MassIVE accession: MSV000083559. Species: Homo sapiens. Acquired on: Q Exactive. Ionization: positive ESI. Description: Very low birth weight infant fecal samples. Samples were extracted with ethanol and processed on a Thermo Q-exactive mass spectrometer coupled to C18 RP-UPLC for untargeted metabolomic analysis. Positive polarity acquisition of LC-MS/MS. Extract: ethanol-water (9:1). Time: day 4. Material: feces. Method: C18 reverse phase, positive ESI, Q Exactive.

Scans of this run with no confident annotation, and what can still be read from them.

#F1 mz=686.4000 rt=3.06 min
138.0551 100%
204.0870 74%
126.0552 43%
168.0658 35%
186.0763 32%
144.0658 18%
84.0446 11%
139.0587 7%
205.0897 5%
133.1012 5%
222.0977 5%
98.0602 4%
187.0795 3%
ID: Small ions: 144.0658 C6H10NO3+, 126.0552 C6H8NO2+, 84.0446 C4H6NO+.

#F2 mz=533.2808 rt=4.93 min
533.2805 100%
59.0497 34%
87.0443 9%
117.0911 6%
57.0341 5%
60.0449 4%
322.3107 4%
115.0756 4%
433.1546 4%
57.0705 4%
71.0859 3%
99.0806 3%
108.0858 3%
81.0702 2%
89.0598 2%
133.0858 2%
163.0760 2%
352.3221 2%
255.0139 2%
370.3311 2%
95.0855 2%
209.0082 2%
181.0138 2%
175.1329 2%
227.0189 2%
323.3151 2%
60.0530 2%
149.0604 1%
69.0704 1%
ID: Small ions: 115.0756 C6H11O2+, 95.0855 C7H11+, 89.0598 C4H9O2+, 87.0443 C4H7O2+, 81.0702 C6H9+, 71.0859 C5H11+, 60.0449 C2H6NO+, 59.0497 C3H7O+, 57.0705 C4H9+, 57.0341 C3H5O+.

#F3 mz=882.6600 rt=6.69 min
59.0497 100% = C3H7O+
87.0442 48% = C4H7O2+
57.0341 24% = C3H5O+
117.0911 15% = C6H13O2+
115.0753 9% = C6H11O2+
175.1335 6% = C9H19O3+
882.6590 4% = C48H93NNaO11+ precursor
157.1230 4%
282.2033 4%
198.1088 4%
363.8244 4%
66.0060 3%
192.9835 3%
118.0773 3%
ID: Tentative composition C48H93NNaO11+. This ion alone may not settle the call.

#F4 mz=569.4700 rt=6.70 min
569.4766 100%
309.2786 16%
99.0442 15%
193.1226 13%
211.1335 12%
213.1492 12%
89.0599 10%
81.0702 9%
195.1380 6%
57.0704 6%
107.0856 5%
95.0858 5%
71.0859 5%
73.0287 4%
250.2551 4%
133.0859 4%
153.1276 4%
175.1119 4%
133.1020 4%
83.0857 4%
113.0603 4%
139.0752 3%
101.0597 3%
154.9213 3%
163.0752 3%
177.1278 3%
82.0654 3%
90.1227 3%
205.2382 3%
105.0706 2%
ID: Small ions: 133.1020 C10H13+, 113.0603 C6H9O2+, 107.0856 C8H11+, 105.0706 C8H9+, 95.0858 C7H11+, 89.0599 C4H9O2+, 83.0857 C6H11+, 82.0654 C5H8N+, 81.0702 C6H9+, 73.0287 C3H5O2+, 71.0859 C5H11+, 57.0704 C4H9+.

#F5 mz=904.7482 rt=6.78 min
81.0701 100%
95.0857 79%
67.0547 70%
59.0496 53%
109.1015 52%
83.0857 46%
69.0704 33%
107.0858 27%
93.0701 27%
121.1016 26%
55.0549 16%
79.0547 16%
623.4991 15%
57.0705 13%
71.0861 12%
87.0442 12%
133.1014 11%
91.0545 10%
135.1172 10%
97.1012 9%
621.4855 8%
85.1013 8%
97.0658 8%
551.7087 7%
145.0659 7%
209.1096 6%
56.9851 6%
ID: Tentative composition C57H100NaO6+.

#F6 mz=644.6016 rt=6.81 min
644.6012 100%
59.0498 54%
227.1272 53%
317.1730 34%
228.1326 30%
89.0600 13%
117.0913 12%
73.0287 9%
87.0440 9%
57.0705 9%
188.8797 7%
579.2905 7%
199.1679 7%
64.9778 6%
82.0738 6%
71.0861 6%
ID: Small ions: 117.0913 C6H13O2+, 89.0600 C4H9O2+, 87.0440 C4H7O2+, 73.0287 C3H5O2+, 71.0861 C5H11+, 59.0498 C3H7O+, 57.0705 C4H9+.

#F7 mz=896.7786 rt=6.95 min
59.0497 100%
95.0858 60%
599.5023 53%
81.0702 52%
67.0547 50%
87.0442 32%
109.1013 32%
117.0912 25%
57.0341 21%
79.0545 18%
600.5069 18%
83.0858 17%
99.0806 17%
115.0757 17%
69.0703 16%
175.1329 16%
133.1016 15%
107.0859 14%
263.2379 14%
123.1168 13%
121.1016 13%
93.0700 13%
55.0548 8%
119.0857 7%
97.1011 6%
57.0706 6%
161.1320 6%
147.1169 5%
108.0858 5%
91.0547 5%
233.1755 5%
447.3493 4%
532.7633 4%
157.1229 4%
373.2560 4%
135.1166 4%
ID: Small ions: 161.1320 C12H17+, 133.1016 C10H13+, 123.1168 C9H15+, 121.1016 C9H13+, 119.0857 C9H11+, 117.0912 C6H13O2+, 115.0757 C6H11O2+, 109.1013 C8H13+, 107.0859 C8H11+, 99.0806 C6H11O+, 97.1011 C7H13+, 95.0858 C7H11+, 93.0700 C7H9+, 87.0442 C4H7O2+, 83.0858 C6H11+, 81.0702 C6H9+, 79.0545 C6H7+, 69.0703 C5H9+, 67.0547 C5H7+, 59.0497 C3H7O+, 57.0706 C4H9+, 57.0341 C3H5O+, 55.0548 C4H7+.

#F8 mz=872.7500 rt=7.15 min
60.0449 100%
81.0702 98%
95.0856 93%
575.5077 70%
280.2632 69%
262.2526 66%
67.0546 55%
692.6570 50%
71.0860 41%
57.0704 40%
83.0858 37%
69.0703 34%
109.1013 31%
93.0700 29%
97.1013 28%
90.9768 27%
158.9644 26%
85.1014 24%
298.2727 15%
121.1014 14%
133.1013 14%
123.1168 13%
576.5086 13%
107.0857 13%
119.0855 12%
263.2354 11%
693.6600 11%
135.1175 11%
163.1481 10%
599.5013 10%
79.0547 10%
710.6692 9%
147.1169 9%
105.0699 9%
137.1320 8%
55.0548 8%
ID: Small ions: 163.1481 C12H19+, 147.1169 C11H15+, 137.1320 C10H17+, 135.1175 C10H15+, 133.1013 C10H13+, 123.1168 C9H15+, 121.1014 C9H13+, 119.0855 C9H11+, 109.1013 C8H13+, 107.0857 C8H11+, 105.0699 C8H9+, 97.1013 C7H13+, 95.0856 C7H11+, 93.0700 C7H9+, 85.1014 C6H13+, 83.0858 C6H11+, 81.0702 C6H9+, 79.0547 C6H7+, 71.0860 C5H11+, 69.0703 C5H9+, 67.0546 C5H7+, 60.0449 C2H6NO+, 57.0704 C4H9+, 55.0548 C4H7+.

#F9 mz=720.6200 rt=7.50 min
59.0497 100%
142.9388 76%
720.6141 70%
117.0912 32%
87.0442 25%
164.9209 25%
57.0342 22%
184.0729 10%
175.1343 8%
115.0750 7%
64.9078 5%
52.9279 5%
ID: Small ions: 117.0912 C6H13O2+, 87.0442 C4H7O2+, 59.0497 C3H7O+, 57.0342 C3H5O+.

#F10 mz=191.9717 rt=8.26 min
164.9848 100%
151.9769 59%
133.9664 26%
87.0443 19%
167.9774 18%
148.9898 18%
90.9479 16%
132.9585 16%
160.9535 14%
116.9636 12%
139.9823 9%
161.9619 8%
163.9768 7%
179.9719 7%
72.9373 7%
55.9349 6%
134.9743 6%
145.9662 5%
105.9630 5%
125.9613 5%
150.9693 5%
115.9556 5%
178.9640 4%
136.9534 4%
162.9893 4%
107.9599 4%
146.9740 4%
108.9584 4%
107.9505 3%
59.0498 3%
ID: Likely inorganic or metal-containing ion.

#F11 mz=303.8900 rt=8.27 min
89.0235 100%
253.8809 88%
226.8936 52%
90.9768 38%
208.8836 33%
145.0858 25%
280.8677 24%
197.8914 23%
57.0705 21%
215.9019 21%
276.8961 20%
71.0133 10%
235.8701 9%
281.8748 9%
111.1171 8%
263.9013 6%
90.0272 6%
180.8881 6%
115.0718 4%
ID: Likely inorganic or metal-containing ion.
